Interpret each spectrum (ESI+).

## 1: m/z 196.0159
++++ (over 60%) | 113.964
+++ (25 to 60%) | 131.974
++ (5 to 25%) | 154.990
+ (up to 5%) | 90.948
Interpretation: Reads as inorganic or metal-containing ion. (p = 0.80). Elutes at 341 s.

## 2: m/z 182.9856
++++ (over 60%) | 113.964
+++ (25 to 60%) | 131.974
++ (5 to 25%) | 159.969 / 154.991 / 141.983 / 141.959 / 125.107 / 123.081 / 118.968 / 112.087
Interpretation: Reads as inorganic or metal-containing ion. This scan alone may not settle the call. (p = 0.78). Elutes at 381 s.

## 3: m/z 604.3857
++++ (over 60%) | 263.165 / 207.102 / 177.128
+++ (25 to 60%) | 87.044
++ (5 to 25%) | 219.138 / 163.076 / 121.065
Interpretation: Likely Cc1cc(CCC(=O)OCCOCCOCCOC(=O)CCc2cc(C)c(O)c(C(C)(C)C)c2)cc(C(C)(C)C)c1O (C34H50O8, [M+NH4]+). Class: Benzene and substituted derivatives. (p = 0.85). Elutes at 380 s.
Structure candidates for C34H50O8 [M+NH4]+, most likely first: Cc1cc(CCC(=O)OCCOCCOCCOC(=O)CCc2cc(C)c(O)c(C(C)(C)C)c2)cc(C(C)(C)C)c1O: 0.85; none of these: 0.15
Peak formulas, by exact mass: 263.165 C16H23O3+ (piece *CCOC(=O)CCc1cc(C)c(O)c(C(C)(C)C)c1); 219.138 C14H19O2+ (piece *C(=O)CCc1cc(C)c(O)c(C(C)(C)C)c1); 207.102 C12H15O3+; 177.128 C12H17O+ (piece *Cc1cc(C)c(O)c(C(C)(C)C)c1); 163.076 C10H11O2+; 121.065 C8H9O+; 87.044 C4H7O2+

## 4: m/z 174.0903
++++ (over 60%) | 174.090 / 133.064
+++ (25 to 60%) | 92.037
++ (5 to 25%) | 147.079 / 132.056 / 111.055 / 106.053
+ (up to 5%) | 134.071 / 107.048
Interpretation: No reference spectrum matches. No confident formula. Mass differences fit HCN to 147.079. Elutes at 382 s.

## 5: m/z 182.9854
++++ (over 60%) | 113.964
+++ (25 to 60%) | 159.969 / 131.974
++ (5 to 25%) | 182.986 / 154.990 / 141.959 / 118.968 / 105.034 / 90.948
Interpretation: Reads as inorganic or metal-containing ion. (p = 0.80). Elutes at 349 s.

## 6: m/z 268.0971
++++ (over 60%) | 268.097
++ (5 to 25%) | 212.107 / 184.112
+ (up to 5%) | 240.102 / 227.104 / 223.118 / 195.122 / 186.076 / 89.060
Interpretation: Composition C16H14NO3+; not identified further. Class: Coumarins and derivatives. (p = 0.99). Elutes at 368 s.
Structure candidates for C16H15NO4 [M+H-H2O]+, most likely first: Coumarin 343, O=C(O)c1cc2cc3c4c(c2oc1=O)CCCN4CCC3: 0.30; none of these: 0.70
Peak formulas, by exact mass: 268.097 precursor; 240.102 C15H14NO2+ (loss of CO); 212.107 C14H14NO+ (loss of C2O2); 184.112 C13H14N+ (loss of C3O3)

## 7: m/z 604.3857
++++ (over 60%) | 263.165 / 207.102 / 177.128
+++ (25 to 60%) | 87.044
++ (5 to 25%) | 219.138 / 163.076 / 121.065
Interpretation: Likely Cc1cc(CCC(=O)OCCOCCOCCOC(=O)CCc2cc(C)c(O)c(C(C)(C)C)c2)cc(C(C)(C)C)c1O (C34H50O8, [M+NH4]+). Class: Benzene and substituted derivatives. (p = 0.85). Elutes at 385 s.
Structure candidates for C34H50O8 [M+NH4]+, most likely first: Cc1cc(CCC(=O)OCCOCCOCCOC(=O)CCc2cc(C)c(O)c(C(C)(C)C)c2)cc(C(C)(C)C)c1O: 0.85; none of these: 0.15
Peak formulas, by exact mass: 263.165 C16H23O3+ (piece *CCOC(=O)CCc1cc(C)c(O)c(C(C)(C)C)c1); 219.138 C14H19O2+ (piece *C(=O)CCc1cc(C)c(O)c(C(C)(C)C)c1); 207.102 C12H15O3+; 177.128 C12H17O+ (piece *Cc1cc(C)c(O)c(C(C)(C)C)c1); 163.076 C10H11O2+; 121.065 C8H9O+; 87.044 C4H7O2+

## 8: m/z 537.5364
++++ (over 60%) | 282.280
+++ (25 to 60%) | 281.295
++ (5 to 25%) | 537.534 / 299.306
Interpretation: [M+H]+ of C34H68N2O2; probably N-[2-(hexadecanoylamino)ethyl]hexadecanamide, CCCCCCCCCCCCCCCC(=O)NCCNC(=O)CCCCCCCCCCCCCCC or a near isomer. Class: Fatty Acyls. (p = 0.73). Elutes at 377 s.
Structure candidates for C34H68N2O2 [M+H]+, most likely first: N-[2-(hexadecanoylamino)ethyl]hexadecanamide, CCCCCCCCCCCCCCCC(=O)NCCNC(=O)CCCCCCCCCCCCCCC: 0.73; 2-hexyl-N-[2-(2-hexyldecanoylamino)ethyl]decanamide, CCCCCCCCC(CCCCCC)C(=O)NCCNC(=O)C(CCCCCC)CCCCCCCC: 0.04; none of these: 0.23
Peak formulas, by exact mass: 537.534 precursor; 299.306 C18H39N2O+; 282.280 C18H36NO+; 281.295 C18H37N2+

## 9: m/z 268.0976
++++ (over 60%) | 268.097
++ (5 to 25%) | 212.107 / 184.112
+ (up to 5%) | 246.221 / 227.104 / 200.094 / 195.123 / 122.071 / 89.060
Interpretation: Composition C16H14NO3+; not identified further. Class: Coumarins and derivatives. (p = 0.99). Elutes at 384 s.
Structure candidates for C16H15NO4 [M+H-H2O]+, most likely first: Coumarin 343, O=C(O)c1cc2cc3c4c(c2oc1=O)CCCN4CCC3: 0.30; none of these: 0.70
Peak formulas, by exact mass: 268.097 precursor; 212.107 C14H14NO+ (loss of C2O2); 184.112 C13H14N+ (loss of C3O3)

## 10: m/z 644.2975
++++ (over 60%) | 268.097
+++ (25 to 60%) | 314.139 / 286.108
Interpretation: Tentative composition C36H42N3O8+. This ion alone may not settle the call. (p = 0.60). Elutes at 346 s.
Peak formulas, by exact mass: 314.139 C18H20NO4+; 286.108 C16H16NO4+; 268.097 C16H14NO3+

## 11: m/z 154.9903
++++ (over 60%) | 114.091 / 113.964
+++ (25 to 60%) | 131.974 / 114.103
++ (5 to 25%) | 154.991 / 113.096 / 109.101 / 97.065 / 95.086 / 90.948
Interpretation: Probably not a sample metabolite as such: iron adduct ion, FeC4H7N2O+. This scan alone may not settle the call. (p = 0.90). Elutes at 357 s.

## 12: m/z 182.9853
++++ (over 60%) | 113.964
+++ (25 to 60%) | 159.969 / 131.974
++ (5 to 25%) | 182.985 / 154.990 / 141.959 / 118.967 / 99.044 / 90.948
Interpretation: Reads as inorganic or metal-containing ion. (p = 0.80). Elutes at 340 s.

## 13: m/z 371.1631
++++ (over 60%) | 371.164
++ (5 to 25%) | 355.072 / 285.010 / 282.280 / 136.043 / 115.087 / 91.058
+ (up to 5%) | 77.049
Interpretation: Reads as siloxane background ion. This scan alone may not settle the call. (p = 0.93). Elutes at 374 s.

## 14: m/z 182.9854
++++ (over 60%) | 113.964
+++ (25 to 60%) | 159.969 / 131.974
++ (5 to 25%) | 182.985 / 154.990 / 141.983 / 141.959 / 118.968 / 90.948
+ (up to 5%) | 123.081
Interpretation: Reads as inorganic or metal-containing ion. (p = 0.80). Elutes at 359 s.

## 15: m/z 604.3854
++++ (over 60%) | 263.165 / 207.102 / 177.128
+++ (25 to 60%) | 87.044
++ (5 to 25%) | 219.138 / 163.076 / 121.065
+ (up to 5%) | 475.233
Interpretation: Likely Cc1cc(CCC(=O)OCCOCCOCCOC(=O)CCc2cc(C)c(O)c(C(C)(C)C)c2)cc(C(C)(C)C)c1O (C34H50O8, [M+NH4]+). Class: Benzene and substituted derivatives. (p = 0.85). Elutes at 374 s.
Structure candidates for C34H50O8 [M+NH4]+, most likely first: Cc1cc(CCC(=O)OCCOCCOCCOC(=O)CCc2cc(C)c(O)c(C(C)(C)C)c2)cc(C(C)(C)C)c1O: 0.85; none of these: 0.15
Peak formulas, by exact mass: 475.233 C26H35O8+; 263.165 C16H23O3+ (piece *CCOC(=O)CCc1cc(C)c(O)c(C(C)(C)C)c1); 219.138 C14H19O2+ (piece *C(=O)CCc1cc(C)c(O)c(C(C)(C)C)c1); 207.102 C12H15O3+; 177.128 C12H17O+ (piece *Cc1cc(C)c(O)c(C(C)(C)C)c1); 163.076 C10H11O2+; 121.065 C8H9O+; 87.044 C4H7O2+

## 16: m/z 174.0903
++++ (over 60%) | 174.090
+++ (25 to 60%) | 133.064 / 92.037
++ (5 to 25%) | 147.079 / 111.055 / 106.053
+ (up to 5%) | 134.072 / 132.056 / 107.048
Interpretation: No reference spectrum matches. No confident formula. Mass differences fit HCN to 147.079. Elutes at 377 s.

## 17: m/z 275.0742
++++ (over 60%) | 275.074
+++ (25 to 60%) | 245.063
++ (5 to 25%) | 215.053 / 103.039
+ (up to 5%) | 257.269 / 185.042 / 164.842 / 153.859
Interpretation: Tentative composition C9H16NaO8+. (p = 0.62). Elutes at 350 s.
Structure candidates for C9H16O8 [M+Na]+, most likely first: acetyloxymethoxymethoxymethoxymethoxymethyl acetate, CC(=O)OCOCOCOCOCOC(C)=O: 0.28; none of these: 0.72
Peak formulas, by exact mass: 275.074 precursor; 245.063 C8H14NaO7+ (loss of CH2O); 215.053 C7H12NaO6+ (loss of C2H4O2); 185.042 C6H10NaO5+ (loss of C3H6O3); 103.039 C4H7O3+

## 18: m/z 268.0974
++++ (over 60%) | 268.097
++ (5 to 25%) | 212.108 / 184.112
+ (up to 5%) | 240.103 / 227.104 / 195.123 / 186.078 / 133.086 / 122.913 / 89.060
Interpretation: Composition C16H14NO3+; not identified further. Class: Coumarins and derivatives. (p = 0.99). Elutes at 373 s.
Structure candidates for C16H15NO4 [M+H-H2O]+, most likely first: Coumarin 343, O=C(O)c1cc2cc3c4c(c2oc1=O)CCCN4CCC3: 0.30; none of these: 0.70
Peak formulas, by exact mass: 268.097 precursor; 240.103 C15H14NO2+ (loss of CO); 212.108 C14H14NO+ (loss of C2O2); 184.112 C13H14N+ (loss of C3O3)

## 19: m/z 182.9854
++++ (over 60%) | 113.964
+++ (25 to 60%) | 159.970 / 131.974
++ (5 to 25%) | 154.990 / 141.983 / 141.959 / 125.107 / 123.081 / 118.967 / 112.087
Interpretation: Reads as inorganic or metal-containing ion. This scan alone may not settle the call. (p = 0.78). Elutes at 370 s.

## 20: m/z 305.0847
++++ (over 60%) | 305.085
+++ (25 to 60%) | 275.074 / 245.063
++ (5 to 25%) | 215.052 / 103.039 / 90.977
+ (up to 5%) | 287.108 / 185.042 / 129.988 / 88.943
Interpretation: Tentative composition C10H18NaO9+. (p = 0.62). Elutes at 360 s.
Peak formulas, by exact mass: 305.085 precursor; 275.074 C9H16NaO8+ (loss of CH2O); 245.063 C8H14NaO7+ (loss of C2H4O2); 215.052 C7H12NaO6+ (loss of C3H6O3); 185.042 C6H10NaO5+; 103.039 C4H7O3+

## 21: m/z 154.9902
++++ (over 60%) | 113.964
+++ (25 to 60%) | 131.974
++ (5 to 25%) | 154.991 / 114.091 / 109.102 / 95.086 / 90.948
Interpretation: Probably not a sample metabolite as such: iron adduct ion, FeC4H7N2O+. (p = 0.92). Elutes at 346 s.

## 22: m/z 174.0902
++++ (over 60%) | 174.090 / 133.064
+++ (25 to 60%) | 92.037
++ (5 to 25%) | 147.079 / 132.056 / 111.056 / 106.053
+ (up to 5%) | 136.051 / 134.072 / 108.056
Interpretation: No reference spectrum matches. No confident formula. Elutes at 361 s.

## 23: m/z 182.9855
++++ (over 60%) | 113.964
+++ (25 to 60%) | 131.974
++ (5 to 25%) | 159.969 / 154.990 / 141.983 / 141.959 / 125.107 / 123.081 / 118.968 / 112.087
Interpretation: Reads as inorganic or metal-containing ion. This scan alone may not settle the call. (p = 0.78). Elutes at 376 s.

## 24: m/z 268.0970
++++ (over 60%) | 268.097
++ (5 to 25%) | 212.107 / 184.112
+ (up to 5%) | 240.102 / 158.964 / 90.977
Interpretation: Tentative composition C16H14NO3+. Class: Coumarins and derivatives. (p = 0.87). Elutes at 352 s.
Structure candidates for C16H15NO4 [M+H-H2O]+, most likely first: Coumarin 343, O=C(O)c1cc2cc3c4c(c2oc1=O)CCCN4CCC3: 0.30; none of these: 0.70
Peak formulas, by exact mass: 268.097 precursor; 240.102 C15H14NO2+ (loss of CO); 212.107 C14H14NO+ (loss of C2O2); 184.112 C13H14N+ (loss of C3O3)

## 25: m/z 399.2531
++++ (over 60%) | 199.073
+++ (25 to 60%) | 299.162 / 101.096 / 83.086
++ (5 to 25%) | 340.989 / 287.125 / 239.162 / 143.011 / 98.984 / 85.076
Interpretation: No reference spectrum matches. No confident formula. Elutes at 370 s.

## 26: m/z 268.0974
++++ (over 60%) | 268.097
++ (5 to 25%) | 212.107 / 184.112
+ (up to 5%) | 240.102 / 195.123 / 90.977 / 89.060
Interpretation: Composition C16H14NO3+; not identified further. Class: Coumarins and derivatives. (p = 0.99). Elutes at 363 s.
Structure candidates for C16H15NO4 [M+H-H2O]+, most likely first: Coumarin 343, O=C(O)c1cc2cc3c4c(c2oc1=O)CCCN4CCC3: 0.30; none of these: 0.70
Peak formulas, by exact mass: 268.097 precursor; 240.102 C15H14NO2+ (loss of CO); 212.107 C14H14NO+ (loss of C2O2); 184.112 C13H14N+ (loss of C3O3)

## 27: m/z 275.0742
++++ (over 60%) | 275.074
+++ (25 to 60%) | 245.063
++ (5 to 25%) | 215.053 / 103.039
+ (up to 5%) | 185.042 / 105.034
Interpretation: Tentative composition C9H16NaO8+. (p = 0.62). Elutes at 363 s.
Structure candidates for C9H16O8 [M+Na]+, most likely first: acetyloxymethoxymethoxymethoxymethoxymethyl acetate, CC(=O)OCOCOCOCOCOC(C)=O: 0.28; none of these: 0.72
Peak formulas, by exact mass: 275.074 precursor; 245.063 C8H14NaO7+ (loss of CH2O); 215.053 C7H12NaO6+ (loss of C2H4O2); 185.042 C6H10NaO5+ (loss of C3H6O3); 105.034 C7H5O+; 103.039 C4H7O3+

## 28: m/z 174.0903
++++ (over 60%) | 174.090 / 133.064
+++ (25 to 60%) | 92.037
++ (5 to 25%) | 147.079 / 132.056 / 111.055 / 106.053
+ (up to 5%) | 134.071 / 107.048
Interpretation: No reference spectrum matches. No confident formula. Mass differences fit HCN to 147.079. Elutes at 387 s.

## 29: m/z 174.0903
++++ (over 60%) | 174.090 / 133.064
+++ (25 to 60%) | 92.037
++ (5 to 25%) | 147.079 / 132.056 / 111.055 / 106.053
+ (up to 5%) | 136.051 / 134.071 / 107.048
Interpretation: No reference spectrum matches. No confident formula. Mass differences fit HCN to 147.079. Elutes at 366 s.

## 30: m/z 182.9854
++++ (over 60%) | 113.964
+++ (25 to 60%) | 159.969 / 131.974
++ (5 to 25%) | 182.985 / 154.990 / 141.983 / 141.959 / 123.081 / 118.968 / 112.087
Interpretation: Reads as inorganic or metal-containing ion. This scan alone may not settle the call. (p = 0.78). Elutes at 387 s.

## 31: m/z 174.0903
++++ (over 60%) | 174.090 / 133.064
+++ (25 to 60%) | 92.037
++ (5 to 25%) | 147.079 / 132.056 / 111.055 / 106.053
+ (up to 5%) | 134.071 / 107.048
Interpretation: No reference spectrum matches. No confident formula. Elutes at 372 s.

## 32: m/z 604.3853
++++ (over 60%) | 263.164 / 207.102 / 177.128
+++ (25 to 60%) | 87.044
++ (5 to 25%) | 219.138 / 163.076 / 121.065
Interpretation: Likely Cc1cc(CCC(=O)OCCOCCOCCOC(=O)CCc2cc(C)c(O)c(C(C)(C)C)c2)cc(C(C)(C)C)c1O (C34H50O8, [M+NH4]+). Class: Benzene and substituted derivatives. (p = 0.85). Elutes at 369 s.
Structure candidates for C34H50O8 [M+NH4]+, most likely first: Cc1cc(CCC(=O)OCCOCCOCCOC(=O)CCc2cc(C)c(O)c(C(C)(C)C)c2)cc(C(C)(C)C)c1O: 0.85; none of these: 0.15
Peak formulas, by exact mass: 263.164 C16H23O3+ (piece *CCOC(=O)CCc1cc(C)c(O)c(C(C)(C)C)c1); 219.138 C14H19O2+ (piece *C(=O)CCc1cc(C)c(O)c(C(C)(C)C)c1); 207.102 C12H15O3+; 177.128 C12H17O+ (piece *Cc1cc(C)c(O)c(C(C)(C)C)c1); 163.076 C10H11O2+; 121.065 C8H9O+; 87.044 C4H7O2+

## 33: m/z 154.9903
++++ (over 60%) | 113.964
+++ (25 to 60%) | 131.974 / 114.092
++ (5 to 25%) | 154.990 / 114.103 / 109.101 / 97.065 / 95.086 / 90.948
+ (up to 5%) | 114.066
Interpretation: Probably not a sample metabolite as such: iron adduct ion, FeC4H7N2O+. (p = 0.92). Elutes at 352 s.

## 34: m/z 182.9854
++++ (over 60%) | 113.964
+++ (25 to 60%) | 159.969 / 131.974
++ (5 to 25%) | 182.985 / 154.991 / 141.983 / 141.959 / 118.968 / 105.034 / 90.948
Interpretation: Reads as inorganic or metal-containing ion. (p = 0.80). Elutes at 354 s.

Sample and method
Acquired on: Q Exactive
Run type: pooled QC
Dataset: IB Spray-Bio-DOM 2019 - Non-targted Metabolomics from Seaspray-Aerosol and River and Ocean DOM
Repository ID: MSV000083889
